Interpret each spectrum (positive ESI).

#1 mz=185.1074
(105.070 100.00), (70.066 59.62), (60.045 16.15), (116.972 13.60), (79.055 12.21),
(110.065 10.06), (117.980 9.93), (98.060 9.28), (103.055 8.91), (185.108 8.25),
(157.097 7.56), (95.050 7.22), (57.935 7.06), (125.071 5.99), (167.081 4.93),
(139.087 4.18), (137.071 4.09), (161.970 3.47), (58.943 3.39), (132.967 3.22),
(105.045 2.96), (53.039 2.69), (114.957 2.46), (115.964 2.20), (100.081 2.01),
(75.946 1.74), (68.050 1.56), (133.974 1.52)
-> Tentatively 1-[(3-methylphenyl)methyl]pyrazin-1-ium, Cc1cccc(C[n+]2ccncc2)c1 or a related isomer (C12H13N2, [M]+). The spectrum may be mixed. It comes off at 52 s. CE 57.
Candidates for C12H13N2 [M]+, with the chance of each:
1-[(3-methylphenyl)methyl]pyrazin-1-ium, Cc1cccc(C[n+]2ccncc2)c1: 0.43
1-[(4-methylphenyl)methyl]pyrazin-1-ium, Cc1ccc(C[n+]2ccncc2)cc1: 0.14
1-[(2-methylphenyl)methyl]pyrazin-1-ium, Cc1ccccc1C[n+]1ccncc1: 0.07
1-(2-phenylethyl)pyrazin-1-ium, c1ccc(CC[n+]2ccncc2)cc1: 0.04
not listed: 0.32
Annotated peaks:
70.066 C4H8N+
79.055 C6H7+
103.055 C8H7+
105.070 C8H9+
185.108 precursor

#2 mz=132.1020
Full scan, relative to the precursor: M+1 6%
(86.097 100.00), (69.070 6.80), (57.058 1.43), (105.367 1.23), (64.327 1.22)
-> Likely formula C6H13NO2 ([M+H]+, ion C6H14NO2+). Likely class: Carboxylic acids and derivatives. It comes off at 53 s. CE 57.
Candidates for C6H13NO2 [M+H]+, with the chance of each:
Leucine, CC(C)CC(N)C(=O)O: 0.15
Isoleucine, CCC(C)C(N)C(=O)O: 0.06
not listed: 0.79
Annotated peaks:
69.070 C5H9+
86.097 C5H12N+

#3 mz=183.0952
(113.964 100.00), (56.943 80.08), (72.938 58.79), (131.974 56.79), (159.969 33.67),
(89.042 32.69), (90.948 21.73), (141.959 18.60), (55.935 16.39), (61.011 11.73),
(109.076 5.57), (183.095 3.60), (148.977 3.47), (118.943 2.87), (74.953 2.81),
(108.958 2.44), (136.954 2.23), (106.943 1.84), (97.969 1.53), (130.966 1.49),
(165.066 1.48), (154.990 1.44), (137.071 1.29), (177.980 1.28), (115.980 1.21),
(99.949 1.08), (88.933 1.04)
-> Likely inorganic or metal-containing ion. The spectrum may be mixed. It comes off at 54 s. CE 57.

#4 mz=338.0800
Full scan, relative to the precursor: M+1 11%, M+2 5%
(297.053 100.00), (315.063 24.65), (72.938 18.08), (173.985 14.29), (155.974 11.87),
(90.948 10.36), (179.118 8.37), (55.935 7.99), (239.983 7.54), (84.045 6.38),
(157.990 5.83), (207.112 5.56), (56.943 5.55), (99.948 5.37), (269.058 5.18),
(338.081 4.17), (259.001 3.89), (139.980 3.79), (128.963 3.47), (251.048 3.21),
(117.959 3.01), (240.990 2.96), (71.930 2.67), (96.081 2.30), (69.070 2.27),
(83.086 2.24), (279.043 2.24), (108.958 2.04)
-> Likely iron adduct ion: FeC13H20N3O4+. It comes off at 55 s. CE 57.

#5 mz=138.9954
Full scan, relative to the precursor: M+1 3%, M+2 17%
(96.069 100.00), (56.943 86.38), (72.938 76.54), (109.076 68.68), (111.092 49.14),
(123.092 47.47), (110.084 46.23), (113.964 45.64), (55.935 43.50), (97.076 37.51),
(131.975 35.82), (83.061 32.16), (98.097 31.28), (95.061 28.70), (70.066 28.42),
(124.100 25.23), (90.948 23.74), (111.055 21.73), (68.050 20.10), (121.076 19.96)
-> Likely inorganic or metal-containing ion. It comes off at 56 s. CE 57.

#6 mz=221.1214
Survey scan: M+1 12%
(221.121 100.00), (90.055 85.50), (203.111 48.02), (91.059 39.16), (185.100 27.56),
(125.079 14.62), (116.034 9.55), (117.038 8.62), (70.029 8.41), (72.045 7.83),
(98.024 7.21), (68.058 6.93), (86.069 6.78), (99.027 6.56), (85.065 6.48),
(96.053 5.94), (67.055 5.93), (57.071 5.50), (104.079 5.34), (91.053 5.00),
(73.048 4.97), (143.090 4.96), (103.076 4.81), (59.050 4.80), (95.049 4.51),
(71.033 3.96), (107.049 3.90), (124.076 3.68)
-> The ion is C9H18NO5+. What was isolated is the M+1 isotope of that ion. It comes off at 58 s. CE 57.

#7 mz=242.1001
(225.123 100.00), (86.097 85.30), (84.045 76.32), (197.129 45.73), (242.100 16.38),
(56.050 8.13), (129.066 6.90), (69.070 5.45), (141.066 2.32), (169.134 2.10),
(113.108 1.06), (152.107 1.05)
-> The ion is C9H17NNaO5+. Another ion of the same compound would help confirm this. The spectrum may be mixed. It comes off at 58 s. CE 57.
Annotated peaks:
56.050 C3H6N+
69.070 C5H9+
84.045 C4H6NO+
86.097 C5H12N+
242.100 precursor

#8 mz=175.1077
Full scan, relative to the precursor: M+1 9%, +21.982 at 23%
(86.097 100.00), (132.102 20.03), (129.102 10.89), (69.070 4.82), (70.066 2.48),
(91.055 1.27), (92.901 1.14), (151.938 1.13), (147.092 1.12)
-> Tentatively 2-(carbamoylamino)-3-methylpentanoic acid, CCC(C)C(NC(N)=O)C(=O)O or a related isomer (C7H14N2O3, [M+H]+). It comes off at 59 s. CE 57.
Candidates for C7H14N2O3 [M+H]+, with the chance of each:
2-(carbamoylamino)-3-methylpentanoic acid, CCC(C)C(NC(N)=O)C(=O)O: 0.40
CC(C)CC(NC(N)=O)C(=O)O: 0.04
not listed: 0.56
Annotated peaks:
69.070 C5H9+
86.097 C5H12N+
129.102 C6H13N2O+
132.102 C6H14NO2+

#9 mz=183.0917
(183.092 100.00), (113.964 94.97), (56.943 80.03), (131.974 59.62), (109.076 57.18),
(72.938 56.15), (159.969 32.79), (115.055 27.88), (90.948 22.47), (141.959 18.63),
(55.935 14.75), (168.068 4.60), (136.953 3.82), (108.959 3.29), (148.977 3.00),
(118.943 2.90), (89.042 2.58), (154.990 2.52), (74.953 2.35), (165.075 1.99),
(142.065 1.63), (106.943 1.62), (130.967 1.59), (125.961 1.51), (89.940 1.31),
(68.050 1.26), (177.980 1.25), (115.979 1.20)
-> Best ion formula, uncertain: C12H11N2+. Some main peaks are unassigned, so the spectrum may be mixed. The spectrum may be mixed. It comes off at 59 s. CE 57.

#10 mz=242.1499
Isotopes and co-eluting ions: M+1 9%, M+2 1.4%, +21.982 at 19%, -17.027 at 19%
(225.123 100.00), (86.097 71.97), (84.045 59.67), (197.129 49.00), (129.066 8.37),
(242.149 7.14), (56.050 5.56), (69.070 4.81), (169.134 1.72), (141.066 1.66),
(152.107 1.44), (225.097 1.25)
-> Tentatively CC(C)CC1NC(=O)C(CCC(N)=O)NC1=O or a related isomer (C11H19N3O3, [M+H]+). Likely class: Carboxylic acids and derivatives. It comes off at 59 s. CE 57.
Candidates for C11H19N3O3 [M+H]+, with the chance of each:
CC(C)CC1NC(=O)C(CCC(N)=O)NC1=O: 0.64
3-(5-butan-2-yl-3,6-dioxopiperazin-2-yl)propanamide, CCC(C)C1NC(=O)C(CCC(N)=O)NC1=O (in silico): 0.03
not listed: 0.33
Annotated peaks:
56.050 C3H6N+
69.070 C5H9+
84.045 C4H6NO+
86.097 C5H12N+
129.066 C5H9N2O2+
197.129 C10H17N2O2+
225.123 C11H17N2O3+
242.149 precursor

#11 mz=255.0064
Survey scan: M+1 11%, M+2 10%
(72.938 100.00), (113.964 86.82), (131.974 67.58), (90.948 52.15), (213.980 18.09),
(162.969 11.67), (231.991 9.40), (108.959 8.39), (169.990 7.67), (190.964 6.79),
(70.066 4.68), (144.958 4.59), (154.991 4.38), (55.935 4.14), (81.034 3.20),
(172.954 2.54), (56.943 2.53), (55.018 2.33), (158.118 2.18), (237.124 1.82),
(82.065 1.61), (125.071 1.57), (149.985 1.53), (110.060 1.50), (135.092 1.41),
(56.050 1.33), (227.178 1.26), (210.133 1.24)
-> Likely inorganic or metal-containing ion. It comes off at 60 s. CE 57.

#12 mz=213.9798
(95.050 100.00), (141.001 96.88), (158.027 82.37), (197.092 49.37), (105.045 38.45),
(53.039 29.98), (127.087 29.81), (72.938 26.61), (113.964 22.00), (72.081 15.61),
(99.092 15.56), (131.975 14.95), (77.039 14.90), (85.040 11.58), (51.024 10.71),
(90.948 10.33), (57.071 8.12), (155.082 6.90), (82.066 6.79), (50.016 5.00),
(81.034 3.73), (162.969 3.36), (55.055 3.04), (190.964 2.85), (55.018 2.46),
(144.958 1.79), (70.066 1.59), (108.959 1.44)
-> No confident match or formula. The spectrum may be mixed. It comes off at 60 s. CE 57.

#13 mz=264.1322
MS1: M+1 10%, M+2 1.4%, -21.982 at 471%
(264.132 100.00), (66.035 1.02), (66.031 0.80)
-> Tentatively CC(C)CC1NC(=O)C(CCC(N)=O)NC1=O or a related isomer (C11H19N3O3, [M+Na]+). Another ion of the same compound would help confirm this. It comes off at 61 s. CE 57.
Annotated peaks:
66.035 C4H4N+
264.132 precursor

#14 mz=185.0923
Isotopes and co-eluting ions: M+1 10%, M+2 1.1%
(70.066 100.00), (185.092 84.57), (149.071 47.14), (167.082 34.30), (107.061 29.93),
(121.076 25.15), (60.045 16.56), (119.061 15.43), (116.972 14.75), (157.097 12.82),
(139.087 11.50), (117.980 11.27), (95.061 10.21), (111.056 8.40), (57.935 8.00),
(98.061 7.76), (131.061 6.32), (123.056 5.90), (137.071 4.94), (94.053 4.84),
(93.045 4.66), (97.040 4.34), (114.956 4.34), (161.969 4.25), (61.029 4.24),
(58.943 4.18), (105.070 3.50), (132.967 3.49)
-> Tentatively O=C1NC(CO)C(=O)N2CCCC12 or a related isomer (C8H12N2O3, [M+H]+). It comes off at 62 s. CE 57.
Candidates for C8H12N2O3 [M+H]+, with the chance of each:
O=C1NC(CO)C(=O)N2CCCC12: 0.58
O=C1C(CO)NC(=O)N2CCCC12: 0.04
not listed: 0.38
Annotated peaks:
60.045 C2H6NO+
61.029 C2H5O2+
70.066 C4H8N+
93.045 C5H5N2+
95.061 C5H7N2+
97.040 C4H5N2O+
98.061 C5H8NO+
107.061 C6H7N2+
111.056 C5H7N2O+
119.061 C7H7N2+
121.076 C7H9N2+
123.056 C6H7N2O+
131.061 C8H7N2+
137.071 C7H9N2O+
139.087 C7H11N2O+
149.071 C8H9N2O+
157.097 C7H13N2O2+
167.082 C8H11N2O2+
185.092 precursor

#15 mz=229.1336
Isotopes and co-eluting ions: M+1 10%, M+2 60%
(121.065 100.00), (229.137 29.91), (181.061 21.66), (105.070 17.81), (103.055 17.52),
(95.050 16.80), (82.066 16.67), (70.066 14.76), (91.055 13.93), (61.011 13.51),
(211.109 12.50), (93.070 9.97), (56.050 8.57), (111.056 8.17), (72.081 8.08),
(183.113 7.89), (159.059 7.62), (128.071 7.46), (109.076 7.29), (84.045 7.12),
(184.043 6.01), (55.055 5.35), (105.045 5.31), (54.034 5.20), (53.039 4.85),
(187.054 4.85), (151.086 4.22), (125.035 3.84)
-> Best ion formula, uncertain: C14H17N2O+. It comes off at 63 s. CE 57.
Annotated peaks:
53.039 C4H5+
54.034 C3H4N+
55.055 C4H7+
56.050 C3H6N+
70.066 C4H8N+
72.081 C4H10N+
82.066 C5H8N+
84.045 C4H6NO+
91.055 C7H7+
93.070 C7H9+
95.050 C6H7O+
103.055 C8H7+
105.045 C6H5N2+
105.070 C8H9+
109.076 C6H9N2+
111.056 C5H7N2O+
121.065 C8H9O+

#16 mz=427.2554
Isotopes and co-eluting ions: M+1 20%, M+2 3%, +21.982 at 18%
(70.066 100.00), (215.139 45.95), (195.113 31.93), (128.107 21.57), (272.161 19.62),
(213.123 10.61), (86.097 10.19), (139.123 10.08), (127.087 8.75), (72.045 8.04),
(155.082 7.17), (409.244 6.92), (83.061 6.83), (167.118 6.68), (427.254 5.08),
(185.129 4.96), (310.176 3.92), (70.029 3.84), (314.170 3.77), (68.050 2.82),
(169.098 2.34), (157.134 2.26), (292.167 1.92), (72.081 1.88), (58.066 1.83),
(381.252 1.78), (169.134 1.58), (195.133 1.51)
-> Likely formula C20H34N4O6 ([M+H]+, ion C20H35N4O6+). Likely class: Polypeptides. It comes off at 65 s. CE 57.
Candidates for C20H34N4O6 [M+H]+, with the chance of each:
CC(=O)NC(CC(C)C)C(=O)NCC(=O)N1CCCC1C(=O)NC(C(=O)O)C(C)C (in silico): 0.12
not listed: 0.88
Annotated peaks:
70.066 C4H8N+
72.045 C3H6NO+
83.061 C4H7N2+
86.097 C5H12N+
127.087 C6H11N2O+
128.107 C7H14NO+
139.123 C8H15N2+
155.082 C7H11N2O2+
167.118 C9H15N2O+
185.129 C9H17N2O2+
195.113 C10H15N2O2+
213.123 C10H17N2O3+
215.139 C10H19N2O3+
272.161 C12H22N3O4+
427.254 precursor

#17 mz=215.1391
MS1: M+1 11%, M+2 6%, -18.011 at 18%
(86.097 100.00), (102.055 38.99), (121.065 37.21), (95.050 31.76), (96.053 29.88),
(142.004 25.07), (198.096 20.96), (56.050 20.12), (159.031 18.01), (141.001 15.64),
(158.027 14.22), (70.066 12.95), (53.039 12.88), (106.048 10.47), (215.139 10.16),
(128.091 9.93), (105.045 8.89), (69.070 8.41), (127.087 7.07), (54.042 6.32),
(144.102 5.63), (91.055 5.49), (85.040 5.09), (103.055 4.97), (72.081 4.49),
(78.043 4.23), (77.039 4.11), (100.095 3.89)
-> Likely formula C10H18N2O3 ([M+H]+, ion C10H19N2O3+). It comes off at 65 s. CE 57.
Annotated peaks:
53.039 C4H5+
56.050 C3H6N+
69.070 C5H9+
70.066 C4H8N+
72.081 C4H10N+
77.039 C6H5+
85.040 C3H5N2O+
86.097 C5H12N+
91.055 C7H7+
95.050 C6H7O+
102.055 C4H8NO2+
103.055 C8H7+
105.045 C6H5N2+
121.065 C8H9O+
127.087 C6H11N2O+
144.102 C7H14NO2+
215.139 precursor

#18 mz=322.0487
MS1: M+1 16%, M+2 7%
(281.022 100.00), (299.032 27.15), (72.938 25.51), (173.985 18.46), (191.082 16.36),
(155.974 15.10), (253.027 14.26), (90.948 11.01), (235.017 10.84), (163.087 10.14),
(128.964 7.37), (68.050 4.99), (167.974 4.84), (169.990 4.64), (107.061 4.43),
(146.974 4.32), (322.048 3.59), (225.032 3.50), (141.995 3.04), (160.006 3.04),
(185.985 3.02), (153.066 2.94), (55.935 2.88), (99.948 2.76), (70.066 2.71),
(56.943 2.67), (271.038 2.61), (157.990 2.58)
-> Likely iron adduct ion: FeC12H16N3O4+. It comes off at 65 s. CE 57.

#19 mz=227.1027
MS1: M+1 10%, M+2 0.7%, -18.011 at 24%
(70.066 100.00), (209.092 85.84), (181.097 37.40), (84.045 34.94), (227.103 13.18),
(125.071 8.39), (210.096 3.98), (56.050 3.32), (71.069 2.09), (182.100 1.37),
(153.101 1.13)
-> Tentatively Cyclo(Pro-Glu), O=C(O)CCC1NC(=O)C2CCCN2C1=O or a related isomer (C10H14N2O4, [M+H]+). Likely class: Carboxylic acids and derivatives. It comes off at 66 s. CE 57.
Candidates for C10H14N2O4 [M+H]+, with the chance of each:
Cyclo(Pro-Glu), O=C(O)CCC1NC(=O)C2CCCN2C1=O: 0.63
CC(C(=O)O)N1CC(=O)N2CCCC2C1=O: 0.04
not listed: 0.33
Annotated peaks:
70.066 C4H8N+
84.045 C4H6NO+
125.071 C6H9N2O+
181.097 C9H13N2O2+
209.092 C10H13N2O3+
227.103 precursor

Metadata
Instrument: Thermo Q Exactive HF hybrid Orbitrap
Run type: medium control
Medium: Brain Heart Infusion
Treatment: vehicle (DMSO)
Dose: 20 µM
Material: bacterial growth medium
This injection: chromatography: HILIC; ACQUITY UPLC BEH Amide (150 x 2.1mm,1.7um)
Project: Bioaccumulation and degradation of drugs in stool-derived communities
